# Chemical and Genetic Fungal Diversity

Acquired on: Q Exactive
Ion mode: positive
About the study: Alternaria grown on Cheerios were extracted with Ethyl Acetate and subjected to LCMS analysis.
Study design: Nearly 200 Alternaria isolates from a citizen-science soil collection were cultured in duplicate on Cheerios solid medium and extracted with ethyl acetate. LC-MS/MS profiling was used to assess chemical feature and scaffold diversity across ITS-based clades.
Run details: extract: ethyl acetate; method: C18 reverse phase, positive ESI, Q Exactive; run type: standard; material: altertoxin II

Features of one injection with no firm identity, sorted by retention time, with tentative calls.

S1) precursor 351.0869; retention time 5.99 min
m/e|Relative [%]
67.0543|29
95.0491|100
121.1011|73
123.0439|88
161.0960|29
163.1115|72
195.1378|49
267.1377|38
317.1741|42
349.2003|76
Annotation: By mass alone: 121.1011 C9H13+, 67.0543 C5H7+.

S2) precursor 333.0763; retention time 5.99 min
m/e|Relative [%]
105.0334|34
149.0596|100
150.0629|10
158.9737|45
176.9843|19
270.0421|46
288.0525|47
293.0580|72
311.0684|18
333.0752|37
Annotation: Likely calcium adduct ion: CaC14H17N2O5+.

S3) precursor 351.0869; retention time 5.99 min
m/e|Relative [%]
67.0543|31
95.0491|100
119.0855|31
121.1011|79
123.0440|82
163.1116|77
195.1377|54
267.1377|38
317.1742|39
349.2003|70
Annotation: By mass alone: 121.1011 C9H13+, 119.0855 C9H11+, 67.0543 C5H7+.

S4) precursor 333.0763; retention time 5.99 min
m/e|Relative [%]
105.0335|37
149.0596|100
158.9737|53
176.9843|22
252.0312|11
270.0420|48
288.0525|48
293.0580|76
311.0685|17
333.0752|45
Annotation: Likely calcium adduct ion: CaC14H17N2O5+.

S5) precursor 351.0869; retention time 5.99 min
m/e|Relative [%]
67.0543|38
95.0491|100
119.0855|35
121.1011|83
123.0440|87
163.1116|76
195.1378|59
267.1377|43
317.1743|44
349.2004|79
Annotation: By mass alone: 121.1011 C9H13+, 119.0855 C9H11+, 67.0543 C5H7+.

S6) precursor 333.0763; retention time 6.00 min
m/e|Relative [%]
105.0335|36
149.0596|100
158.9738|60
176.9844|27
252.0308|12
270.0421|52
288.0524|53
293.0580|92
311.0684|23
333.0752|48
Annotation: Likely calcium adduct ion: CaC14H17N2O5+.

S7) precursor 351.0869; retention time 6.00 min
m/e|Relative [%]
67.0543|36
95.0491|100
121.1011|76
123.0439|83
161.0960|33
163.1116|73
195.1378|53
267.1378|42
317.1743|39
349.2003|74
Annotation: By mass alone: 121.1011 C9H13+, 67.0543 C5H7+.

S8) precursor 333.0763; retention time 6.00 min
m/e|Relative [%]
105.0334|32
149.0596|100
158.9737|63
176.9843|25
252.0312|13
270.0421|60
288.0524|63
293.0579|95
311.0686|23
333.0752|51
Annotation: Likely calcium adduct ion: CaC14H17N2O5+.

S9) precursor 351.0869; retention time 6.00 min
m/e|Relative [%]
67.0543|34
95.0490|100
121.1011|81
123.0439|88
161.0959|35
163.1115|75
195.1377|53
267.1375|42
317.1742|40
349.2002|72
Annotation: By mass alone: 121.1011 C9H13+, 67.0543 C5H7+.

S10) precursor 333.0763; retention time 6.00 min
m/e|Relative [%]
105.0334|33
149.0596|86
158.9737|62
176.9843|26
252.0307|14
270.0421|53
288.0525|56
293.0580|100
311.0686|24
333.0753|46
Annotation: Likely calcium adduct ion: CaC14H17N2O5+.

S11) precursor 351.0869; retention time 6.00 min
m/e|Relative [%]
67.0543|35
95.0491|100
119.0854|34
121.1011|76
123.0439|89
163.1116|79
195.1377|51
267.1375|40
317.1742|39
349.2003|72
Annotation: By mass alone: 121.1011 C9H13+, 119.0854 C9H11+, 67.0543 C5H7+.

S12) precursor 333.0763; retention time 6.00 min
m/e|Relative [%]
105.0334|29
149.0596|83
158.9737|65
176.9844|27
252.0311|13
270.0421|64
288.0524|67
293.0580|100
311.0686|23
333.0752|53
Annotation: Likely calcium adduct ion: CaC14H17N2O5+.

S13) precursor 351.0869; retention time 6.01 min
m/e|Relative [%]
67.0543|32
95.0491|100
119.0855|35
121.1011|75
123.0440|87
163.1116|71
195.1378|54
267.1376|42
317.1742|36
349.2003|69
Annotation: By mass alone: 121.1011 C9H13+, 119.0855 C9H11+, 67.0543 C5H7+. Candidate ion formulas, none certain: C20H15O6+ (59% of fragment height).

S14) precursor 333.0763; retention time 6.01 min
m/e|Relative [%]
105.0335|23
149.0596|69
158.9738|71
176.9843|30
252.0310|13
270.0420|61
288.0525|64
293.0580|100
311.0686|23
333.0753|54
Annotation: Likely calcium adduct ion: CaC14H17N2O5+.

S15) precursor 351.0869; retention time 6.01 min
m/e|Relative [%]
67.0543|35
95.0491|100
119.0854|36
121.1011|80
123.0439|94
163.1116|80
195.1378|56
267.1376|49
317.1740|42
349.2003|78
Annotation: By mass alone: 121.1011 C9H13+, 119.0854 C9H11+, 67.0543 C5H7+.

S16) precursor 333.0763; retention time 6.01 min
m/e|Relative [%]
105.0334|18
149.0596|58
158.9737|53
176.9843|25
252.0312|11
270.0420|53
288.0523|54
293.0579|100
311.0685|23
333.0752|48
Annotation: Likely calcium adduct ion: CaC14H17N2O5+.

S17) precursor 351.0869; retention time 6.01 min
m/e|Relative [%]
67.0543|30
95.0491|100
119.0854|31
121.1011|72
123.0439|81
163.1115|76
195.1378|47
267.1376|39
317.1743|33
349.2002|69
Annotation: By mass alone: 121.1011 C9H13+, 119.0854 C9H11+, 67.0543 C5H7+.

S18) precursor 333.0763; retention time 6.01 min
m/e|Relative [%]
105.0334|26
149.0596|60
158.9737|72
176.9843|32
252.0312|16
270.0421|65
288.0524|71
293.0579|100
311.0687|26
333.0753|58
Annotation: Tentative composition C20H13O5+. This spectrum alone may not be enough to confirm it. Much of the strong signal is not assigned to this ion.

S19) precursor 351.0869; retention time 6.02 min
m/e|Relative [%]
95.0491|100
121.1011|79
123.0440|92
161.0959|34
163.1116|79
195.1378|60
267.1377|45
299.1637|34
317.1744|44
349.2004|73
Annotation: By mass alone: 121.1011 C9H13+.

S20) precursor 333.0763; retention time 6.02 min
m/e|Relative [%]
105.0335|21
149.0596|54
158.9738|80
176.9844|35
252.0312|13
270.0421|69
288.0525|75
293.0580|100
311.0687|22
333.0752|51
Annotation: Tentative composition C20H13O5+. This spectrum alone may not be enough to confirm it. Much of the strong signal is not assigned to this ion.

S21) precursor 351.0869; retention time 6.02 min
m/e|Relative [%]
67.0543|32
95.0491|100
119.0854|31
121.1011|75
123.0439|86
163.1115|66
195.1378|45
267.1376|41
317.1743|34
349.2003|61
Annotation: By mass alone: 121.1011 C9H13+, 119.0854 C9H11+, 67.0543 C5H7+.

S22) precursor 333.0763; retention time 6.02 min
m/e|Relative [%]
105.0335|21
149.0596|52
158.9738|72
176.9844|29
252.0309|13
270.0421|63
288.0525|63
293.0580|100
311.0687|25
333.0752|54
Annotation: Likely calcium adduct ion: CaC14H17N2O5+.

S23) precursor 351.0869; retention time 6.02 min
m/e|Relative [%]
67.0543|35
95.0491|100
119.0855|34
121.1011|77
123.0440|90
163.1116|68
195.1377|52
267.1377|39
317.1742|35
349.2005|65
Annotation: By mass alone: 121.1011 C9H13+, 119.0855 C9H11+, 67.0543 C5H7+. Candidate ion formulas, none certain: C20H15O6+ (59% of fragment height).

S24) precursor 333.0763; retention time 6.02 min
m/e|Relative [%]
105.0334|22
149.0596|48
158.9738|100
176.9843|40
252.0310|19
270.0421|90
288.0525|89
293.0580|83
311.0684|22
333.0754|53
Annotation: Tentative composition C20H13O5+. This spectrum alone may not be enough to confirm it. Much of the strong signal is not assigned to this ion.

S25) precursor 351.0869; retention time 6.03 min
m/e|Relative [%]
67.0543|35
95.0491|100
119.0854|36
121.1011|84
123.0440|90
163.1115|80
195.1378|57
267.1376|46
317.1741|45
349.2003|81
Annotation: By mass alone: 121.1011 C9H13+, 119.0854 C9H11+, 67.0543 C5H7+. Candidate ion formulas, none certain: C20H15O6+ (58% of fragment height).

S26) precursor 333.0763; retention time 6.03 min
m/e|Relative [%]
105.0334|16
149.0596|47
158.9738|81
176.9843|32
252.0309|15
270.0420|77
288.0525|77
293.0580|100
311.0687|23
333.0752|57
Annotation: Tentative composition C20H13O5+. This spectrum alone may not be enough to confirm it. Much of the strong signal is not assigned to this ion.

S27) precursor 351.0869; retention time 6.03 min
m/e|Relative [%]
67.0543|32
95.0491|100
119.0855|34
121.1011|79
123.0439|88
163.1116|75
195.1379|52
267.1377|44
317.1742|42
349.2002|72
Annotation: By mass alone: 121.1011 C9H13+, 119.0855 C9H11+, 67.0543 C5H7+.

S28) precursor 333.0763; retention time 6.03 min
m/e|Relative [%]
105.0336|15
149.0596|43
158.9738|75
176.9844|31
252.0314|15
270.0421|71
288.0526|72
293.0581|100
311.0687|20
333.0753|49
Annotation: Tentative composition C20H13O5+. This spectrum alone may not be enough to confirm it. Much of the strong signal is not assigned to this ion.

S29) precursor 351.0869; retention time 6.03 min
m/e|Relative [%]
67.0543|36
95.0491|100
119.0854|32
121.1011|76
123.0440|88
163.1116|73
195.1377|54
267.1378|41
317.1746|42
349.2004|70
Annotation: By mass alone: 121.1011 C9H13+, 119.0854 C9H11+, 67.0543 C5H7+. Candidate ion formulas, none certain: C20H15O6+ (58% of fragment height).

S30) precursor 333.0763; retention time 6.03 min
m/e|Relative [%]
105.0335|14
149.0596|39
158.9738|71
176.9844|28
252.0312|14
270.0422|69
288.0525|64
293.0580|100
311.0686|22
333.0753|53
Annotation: Tentative composition C20H13O5+. This spectrum alone may not be enough to confirm it. Much of the strong signal is not assigned to this ion.

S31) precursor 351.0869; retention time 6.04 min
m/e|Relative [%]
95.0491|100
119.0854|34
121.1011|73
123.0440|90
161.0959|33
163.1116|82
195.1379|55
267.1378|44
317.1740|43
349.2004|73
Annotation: By mass alone: 121.1011 C9H13+, 119.0854 C9H11+. Candidate ion formulas, none certain: C20H15O6+ (58% of fragment height).

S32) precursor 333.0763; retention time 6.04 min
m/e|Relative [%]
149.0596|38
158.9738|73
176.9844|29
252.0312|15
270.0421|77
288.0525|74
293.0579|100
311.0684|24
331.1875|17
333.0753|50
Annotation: Likely calcium adduct ion: CaC14H17N2O5+.

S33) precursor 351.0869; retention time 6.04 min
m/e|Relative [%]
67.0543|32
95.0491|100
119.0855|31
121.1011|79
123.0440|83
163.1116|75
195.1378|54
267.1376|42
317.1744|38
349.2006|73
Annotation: By mass alone: 121.1011 C9H13+, 119.0855 C9H11+, 67.0543 C5H7+. Candidate ion formulas, none certain: C20H15O6+ (58% of fragment height).

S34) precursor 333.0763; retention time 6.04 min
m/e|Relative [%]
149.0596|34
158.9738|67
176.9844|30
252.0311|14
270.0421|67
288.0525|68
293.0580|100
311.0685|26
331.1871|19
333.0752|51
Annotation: Tentative composition C20H13O5+. This spectrum alone may not be enough to confirm it. Much of the strong signal is not assigned to this ion.
